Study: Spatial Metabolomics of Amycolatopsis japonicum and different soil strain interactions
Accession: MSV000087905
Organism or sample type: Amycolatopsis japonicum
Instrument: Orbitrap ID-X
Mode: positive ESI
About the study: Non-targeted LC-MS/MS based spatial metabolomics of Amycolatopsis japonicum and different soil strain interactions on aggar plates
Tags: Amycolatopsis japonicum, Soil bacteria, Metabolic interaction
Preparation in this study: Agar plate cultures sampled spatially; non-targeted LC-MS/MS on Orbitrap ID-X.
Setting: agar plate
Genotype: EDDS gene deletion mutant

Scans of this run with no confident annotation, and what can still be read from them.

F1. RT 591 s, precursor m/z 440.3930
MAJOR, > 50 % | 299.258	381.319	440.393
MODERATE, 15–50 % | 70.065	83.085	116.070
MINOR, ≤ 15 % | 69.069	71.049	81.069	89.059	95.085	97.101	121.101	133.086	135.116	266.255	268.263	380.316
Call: Ion formula C26H51N2O3+; adduct and structure open. What was isolated is the M+1 isotope of that ion. Confidence 0.95.

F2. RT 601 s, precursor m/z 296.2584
MAJOR, > 50 % | 57.070 [C4H9+]	71.086 [C5H11+]	81.070 [C6H9+]	95.086 [C7H11+]
MODERATE, 15–50 % | 67.054 [C5H7+]	93.070 [C7H9+]	109.102 [C8H13+ loss of C10H21NO2]	121.102 [C9H13+ loss of C9H21NO2]	123.081 [C8H11O+ loss of C10H23NO]	123.118 [C9H15+ loss of C9H19NO2]	183.139
MINOR, ≤ 15 % | 69.070 [C5H9+]	79.055 [C6H7+]	83.085 [C6H11+]	135.117 [C10H15+ loss of C8H19NO2]	139.113	141.128	279.233
Call: Ion C18H34NO2+, likely [M+NH4]+ of C18H30O2; structure open. Confidence 0.71.

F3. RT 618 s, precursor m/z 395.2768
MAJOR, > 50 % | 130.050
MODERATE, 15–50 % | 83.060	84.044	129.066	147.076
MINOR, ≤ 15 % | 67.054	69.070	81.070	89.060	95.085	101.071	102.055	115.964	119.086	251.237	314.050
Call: Best ion formula, uncertain: C21H40NaO5+. This ion alone may not settle the call. Much of the strong signal is not assigned to this ion.

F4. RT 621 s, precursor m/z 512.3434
MAJOR, > 50 % | 89.059 [C4H9O2+]	133.086 [C6H13O3+]	327.201 [C14H31O8+ loss of C10H19NO2]
MODERATE, 15–50 % | 227.200 [C14H27O2+]
MINOR, ≤ 15 % | 87.044 [C4H7O2+]	177.112 [C8H17O4+]	239.149 [C10H23O6+]	283.175 [C12H27O7+]
Call: Best ion formula, uncertain: C24H50NO10+. Confidence 0.67.

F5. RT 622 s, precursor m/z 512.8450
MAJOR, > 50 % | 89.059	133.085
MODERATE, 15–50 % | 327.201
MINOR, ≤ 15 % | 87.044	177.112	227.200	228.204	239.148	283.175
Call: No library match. No confident formula. By mass alone: 133.085 C6H13O3+, 89.059 C4H9O2+. Often a marker: 133.085 (polyethylene glycol unit), 89.059 (polyethylene glycol unit); isomers are possible.

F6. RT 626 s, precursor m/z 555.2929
MAJOR, > 50 % | 155.010 [C3H8O5P+]	313.274 [C19H37O3+]
MODERATE, 15–50 % | 98.984 [H4O4P+]
MINOR, ≤ 15 % | 81.034	81.070 [C6H9+]	83.086 [C6H11+]	89.060 [C4H9O2+]	95.086 [C7H11+]	97.101 [C7H13+]	109.101 [C8H13+]	123.117	133.086	137.132 [C10H17+]	212.209	317.064 [C9H18O10P+]	393.240 [C19H38O6P+ loss of C6H10O5]	401.287	463.222
Call: Likely the lipid LPI 16:0 (C25H49O12P, [M+H-H2O]+). Confidence 0.81.

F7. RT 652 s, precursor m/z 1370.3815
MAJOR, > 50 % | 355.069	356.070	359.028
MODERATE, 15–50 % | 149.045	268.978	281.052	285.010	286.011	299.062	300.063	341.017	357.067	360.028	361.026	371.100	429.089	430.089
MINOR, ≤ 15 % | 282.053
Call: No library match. No confident formula. By mass alone: 149.045 C5H9O5+.

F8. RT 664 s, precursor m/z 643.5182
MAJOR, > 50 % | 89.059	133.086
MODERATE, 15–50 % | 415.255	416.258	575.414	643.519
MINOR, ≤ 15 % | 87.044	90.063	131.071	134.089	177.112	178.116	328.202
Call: Ion C33H72NO10+, likely [M+NH4]+ of C33H68O10; structure open. What was isolated is the M+1 isotope of that ion. Confidence 0.81.

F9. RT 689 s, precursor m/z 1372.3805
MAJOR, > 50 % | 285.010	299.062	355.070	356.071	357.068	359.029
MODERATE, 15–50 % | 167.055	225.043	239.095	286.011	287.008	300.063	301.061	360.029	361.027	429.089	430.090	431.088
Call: Reads as siloxane background ion. Confidence 0.95.

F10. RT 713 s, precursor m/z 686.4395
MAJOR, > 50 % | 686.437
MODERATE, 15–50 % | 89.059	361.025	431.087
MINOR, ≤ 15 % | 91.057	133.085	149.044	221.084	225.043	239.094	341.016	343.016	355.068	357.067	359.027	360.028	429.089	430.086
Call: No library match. No confident formula. By mass alone: 149.044 C5H9O5+, 89.059 C4H9O2+. Often a marker: 89.059 (polyethylene glycol unit); isomers are possible.

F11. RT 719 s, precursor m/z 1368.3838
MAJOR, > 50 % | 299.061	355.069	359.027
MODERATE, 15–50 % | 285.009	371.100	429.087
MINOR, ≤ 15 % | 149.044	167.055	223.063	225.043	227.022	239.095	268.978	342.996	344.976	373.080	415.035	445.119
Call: Reads as siloxane background ion. Confidence 0.95.

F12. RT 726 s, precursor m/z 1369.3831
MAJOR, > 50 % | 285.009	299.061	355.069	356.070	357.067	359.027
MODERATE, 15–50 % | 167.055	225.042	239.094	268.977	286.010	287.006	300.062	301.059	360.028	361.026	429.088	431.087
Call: Reads as siloxane background ion. Confidence 0.95.

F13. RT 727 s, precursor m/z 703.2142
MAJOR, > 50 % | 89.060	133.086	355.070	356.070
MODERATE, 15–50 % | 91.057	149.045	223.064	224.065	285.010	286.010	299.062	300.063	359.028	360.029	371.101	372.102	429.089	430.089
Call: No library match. No confident formula. By mass alone: 133.086 C6H13O3+, 89.060 C4H9O2+. Often a marker: 133.086 (polyethylene glycol unit), 89.060 (polyethylene glycol unit); isomers are possible.

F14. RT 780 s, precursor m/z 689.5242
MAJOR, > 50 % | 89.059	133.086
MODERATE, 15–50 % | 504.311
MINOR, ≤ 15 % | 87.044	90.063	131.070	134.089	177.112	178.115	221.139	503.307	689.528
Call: Ion C34H74NO12+, likely [M+NH4]+ of C34H70O12; structure open. Likely class: Organooxygen compounds. What was isolated is the M+1 isotope of that ion. Confidence 0.78.

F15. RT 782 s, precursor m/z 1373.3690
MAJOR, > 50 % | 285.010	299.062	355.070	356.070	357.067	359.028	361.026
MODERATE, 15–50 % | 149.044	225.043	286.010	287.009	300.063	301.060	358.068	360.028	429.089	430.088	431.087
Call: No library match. No confident formula. By mass alone: 149.044 C5H9O5+.

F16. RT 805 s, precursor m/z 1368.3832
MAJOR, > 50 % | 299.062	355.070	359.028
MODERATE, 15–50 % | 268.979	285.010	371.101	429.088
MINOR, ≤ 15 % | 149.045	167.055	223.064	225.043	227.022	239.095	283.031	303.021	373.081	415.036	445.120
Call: Reads as siloxane background ion. Confidence 0.95.

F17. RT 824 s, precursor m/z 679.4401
MAJOR, > 50 % | 89.059 [C4H9O2+]	133.086 [C6H13O3+]	283.176
MODERATE, 15–50 % | 284.179
MINOR, ≤ 15 % | 87.044 [C4H7O2+]	90.063	134.089	177.112 [C8H17O4+]	198.245
Call: Best ion formula, uncertain: C33H68KO11+. This ion alone may not settle the call. Confidence 0.72.

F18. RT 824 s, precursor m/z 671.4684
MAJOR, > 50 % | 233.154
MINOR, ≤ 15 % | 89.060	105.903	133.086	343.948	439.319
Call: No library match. Candidate ion formulas, none certain: C44H63O5+, score 0.22. By mass alone: 133.086 C6H13O3+, 89.060 C4H9O2+.
